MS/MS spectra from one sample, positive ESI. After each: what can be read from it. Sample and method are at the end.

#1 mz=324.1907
120.080:6[C8H10N+] 137.070:17[C7H9N2O+] 150.077:9[C8H10N2O+•] 151.085:5[C8H11N2O+] 151.122:14[C9H15N2+] 178.075:8 179.118:55[C10H15N2O+] 180.120:6 207.112:17[C11H15N2O2+] 324.192:100[C16H26N3O4+ precursor]
Assignment: C16H26N3O4+; most likely C16H25N3O4 as [M+H]+. No structure assigned. Estimated probability 0.89. Retention time: 6.6 min.

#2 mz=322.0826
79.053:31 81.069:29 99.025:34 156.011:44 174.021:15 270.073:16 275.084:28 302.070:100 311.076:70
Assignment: Low-mass fragments fit 81.069 C6H9+, 79.053 C6H7+. Retention time: 6.3 min.

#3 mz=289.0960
84.044:6[C4H6NO+] 102.054:11 105.032:5[C7H5O+] 116.049:7[C8H6N+] 120.065:8 144.044:96[C9H6NO+] 145.048:7 162.054:84[C9H8NO2+] 163.058:10 172.038:7[C10H6NO2+] 190.049:5 272.184:6 289.097:100[C18H13N2O2+ precursor]
Assignment: Best ion formula, uncertain: C18H13N2O2+. Estimated probability 0.74. Retention time: 6.9 min.
Candidates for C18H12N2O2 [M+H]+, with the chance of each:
  1,2-di(indol-1-yl)ethane-1,2-dione, O=C(C(=O)n1ccc2ccccc21)n1ccc2ccccc21, p=0.13
  1,2-Bis(1H-indol-3-yl)ethane-1,2-dione, O=C(C(=O)c1c[nH]c2ccccc12)c1c[nH]c2ccccc12, p=0.08
  other, p=0.79

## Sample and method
Organism or sample type: Burkholderia
Acquired on: impact
Preparation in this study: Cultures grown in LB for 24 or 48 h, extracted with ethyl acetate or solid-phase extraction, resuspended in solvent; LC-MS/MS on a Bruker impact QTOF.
Run details: extract: ethyl acetate; medium: LB; strain: Burkholderia thailandensis E264; time: 48 h
Study: Burkholderia trimethoprim LB
Accession: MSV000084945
